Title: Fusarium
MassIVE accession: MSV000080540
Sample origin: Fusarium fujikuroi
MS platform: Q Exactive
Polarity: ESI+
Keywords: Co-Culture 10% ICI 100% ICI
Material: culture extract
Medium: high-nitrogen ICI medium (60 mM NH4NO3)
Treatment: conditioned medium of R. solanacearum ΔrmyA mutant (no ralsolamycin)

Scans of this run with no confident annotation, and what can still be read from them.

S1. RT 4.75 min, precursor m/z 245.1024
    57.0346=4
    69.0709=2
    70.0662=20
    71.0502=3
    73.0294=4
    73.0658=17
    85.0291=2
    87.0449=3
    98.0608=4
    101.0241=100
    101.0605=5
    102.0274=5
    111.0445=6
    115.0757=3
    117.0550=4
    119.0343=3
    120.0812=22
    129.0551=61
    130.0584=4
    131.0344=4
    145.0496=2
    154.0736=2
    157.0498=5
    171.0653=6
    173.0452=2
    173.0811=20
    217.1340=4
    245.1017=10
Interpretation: Low-mass fragments fit 120.0812 C8H10N+, 101.0605 C5H9O2+, 101.0241 C4H5O3+, 73.0658 C4H9O+, 70.0662 C4H8N+. Often a marker: 120.0812 (phenylalanine immonium), 70.0662 (proline immonium); isomers are possible.

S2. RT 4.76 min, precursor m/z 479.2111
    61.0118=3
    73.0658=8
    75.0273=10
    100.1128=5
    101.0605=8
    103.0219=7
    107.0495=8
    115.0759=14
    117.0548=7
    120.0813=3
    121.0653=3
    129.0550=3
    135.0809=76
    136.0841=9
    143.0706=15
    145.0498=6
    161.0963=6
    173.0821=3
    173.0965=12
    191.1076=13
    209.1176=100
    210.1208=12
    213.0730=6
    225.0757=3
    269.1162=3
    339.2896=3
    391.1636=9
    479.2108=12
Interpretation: Low-mass fragments fit 117.0548 C5H9O3+, 101.0605 C5H9O2+, 100.1128 C6H14N+, 73.0658 C4H9O+.

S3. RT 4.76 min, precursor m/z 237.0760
    55.0553=5 C4H7+ loss of C8H6O5
    56.9659=3
    57.0711=3
    73.0658=44 C4H9O+ loss of C8H4O4
    83.0864=4
    101.0605=100 C5H9O2+ loss of C7H4O3
    102.0637=6
    105.0346=3
    107.0497=10 C7H7O+ loss of C5H6O4
    115.0758=3
    120.0817=3
    121.1018=3
    123.0447=3
    135.0444=4 C8H7O2+ loss of C4H6O3
    137.0238=74 C7H5O3+ loss of C5H8O2
    137.0597=3
    138.0272=6
    143.0706=27
    144.0738=3
    147.0332=6
    163.0388=3
    174.9915=4
    181.1228=6
    193.0029=4
    218.0272=4
    235.1230=4
    235.1687=3
    237.0748=3 C12H13O5+ precursor
Interpretation: Best ion formula, uncertain: C12H13O5+.

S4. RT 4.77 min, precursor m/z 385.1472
    73.0658=6 C4H9O+
    101.0604=3 C5H9O2+
    103.0397=1 C4H7O3+
    115.0758=4 C6H11O2+
    117.0550=1 C5H9O3+
    121.0288=1 C7H5O2+
    129.0553=2 C6H9O3+
    131.0344=1 C5H7O4+
    143.0707=12
    145.0496=1 C6H9O4+
    171.0653=1 C8H11O4+
    181.0865=1 C10H13O3+
    183.0635=3 C7H12NaO4+
    185.0427=2 C6H10NaO5+
    189.0759=1 C8H13O5+ loss of C8H13NaO4
    197.0780=1 C8H14NaO4+ loss of C8H12O5
    223.0947=1 C10H16NaO4+ loss of C6H10O5
    225.0730=2 C9H14NaO5+ loss of C7H12O4
    239.0899=1 C10H16NaO5+ loss of C6H10O4
    243.0842=7 C9H16NaO6+ loss of C7H10O3
    285.0949=7 C11H18NaO7+ loss of C5H8O2
    297.1317=3 C13H22NaO6+ loss of C3H4O3
    307.1581=2
    313.0896=3 C12H18NaO8+ loss of C4H8O
    315.1059=1 C12H20NaO8+ loss of C4H6O
    325.1689=1
    331.1385=2
    385.1471=100 C16H26NaO9+ precursor
Interpretation: C16H26NaO9+; most likely C16H26O9 as [M+Na]+. No structure assigned. This ion alone may not settle the call.

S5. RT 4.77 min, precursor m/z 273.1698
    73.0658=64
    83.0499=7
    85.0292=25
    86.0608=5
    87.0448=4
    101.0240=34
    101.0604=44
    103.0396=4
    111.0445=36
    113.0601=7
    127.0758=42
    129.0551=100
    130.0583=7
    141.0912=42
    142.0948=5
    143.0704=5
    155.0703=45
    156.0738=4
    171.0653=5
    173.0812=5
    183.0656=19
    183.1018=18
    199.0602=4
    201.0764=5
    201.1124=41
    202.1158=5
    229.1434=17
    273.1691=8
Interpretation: Candidate ion formulas, none certain: C14H25O5+ (score 0.76, explains 91%). The first would be C14H24O5 as [M+H]+. If C14H25O5+: fragments: 229.1434 C12H21O4+, 201.1124 C10H17O4+, 201.0764 C9H13O5+, 183.1018 C10H15O3+, 173.0812 C8H13O4+, 171.0653 C8H11O4+, 155.0703 C8H11O3+, 141.0912 C8H13O2+, 129.0551 C6H9O3+, 127.0758 C7H11O2+, 113.0601 C6H9O2+, 111.0445 C6H7O2+, 103.0396 C4H7O3+, 101.0604 C5H9O2+, 101.0240 C4H5O3+, 85.0292 C4H5O2+, 83.0499 C5H7O+, 73.0658 C4H9O+.

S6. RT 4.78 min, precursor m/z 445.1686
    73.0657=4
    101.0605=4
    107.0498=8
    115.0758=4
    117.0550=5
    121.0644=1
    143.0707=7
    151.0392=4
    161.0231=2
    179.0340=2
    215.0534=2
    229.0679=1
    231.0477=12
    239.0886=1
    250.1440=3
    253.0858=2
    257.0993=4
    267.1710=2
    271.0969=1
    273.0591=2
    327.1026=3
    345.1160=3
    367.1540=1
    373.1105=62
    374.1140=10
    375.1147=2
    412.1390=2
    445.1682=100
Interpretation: Low-mass fragments fit 117.0550 C5H9O3+, 101.0605 C5H9O2+, 73.0657 C4H9O+.

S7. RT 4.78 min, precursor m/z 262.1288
    67.0552=3
    71.0501=5 C4H7O+ loss of C7H13NO5
    73.0658=3
    83.0500=2
    87.0449=3
    101.0604=3
    111.0445=21 C6H7O2+ loss of C5H13NO4
    112.0477=2
    115.0394=1
    120.0812=3
    129.0552=100 C6H9O3+ loss of C5H11NO3
    130.0584=7
    143.0706=1
    199.0969=19 C10H15O4+ loss of CH5NO2
    200.1001=2
    209.0810=1
    217.1073=6 C10H17O5+ loss of CH3NO
    245.1017=1
Interpretation: C11H20NO6+; most likely C11H16O6 as [M+NH4]+. No structure assigned.

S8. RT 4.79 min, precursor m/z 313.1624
    57.0347=1 C3H5O+
    73.0658=4 C4H9O+
    101.0242=3 C4H5O3+
    101.0605=3 C5H9O2+
    105.0707=2 C8H9+
    111.0445=3 C6H7O2+
    113.0599=2 C6H9O2+
    115.0758=2 C6H11O2+ loss of C8H15NaO4
    117.0551=2 C5H9O3+ loss of C9H17NaO3
    123.0556=2
    125.0241=1 C6H5O3+ loss of C8H21NaO3
    129.0550=2 C6H9O3+ loss of C8H17NaO3
    139.0758=2 C8H11O2+ loss of C6H15NaO4
    143.0706=5
    145.0498=1 C6H9O4+ loss of C8H17NaO2
    145.0865=2 C7H13O3+ loss of C7H13NaO3
    171.0652=3 C8H11O4+ loss of C6H15NaO2
    181.0861=2
    183.0639=2 C7H12NaO4+ loss of C7H14O2
    213.0751=1 C8H14NaO5+ loss of C6H12O
    223.0578=1
    239.0528=2
    241.0676=3
    241.1044=11 C10H18NaO5+ loss of C4H8O
    242.1077=1
    267.1706=2
    311.1100=4
    313.1619=100 C14H26NaO6+ precursor
Interpretation: Best ion formula, uncertain: C14H26NaO6+. Class: Fatty Acyls.
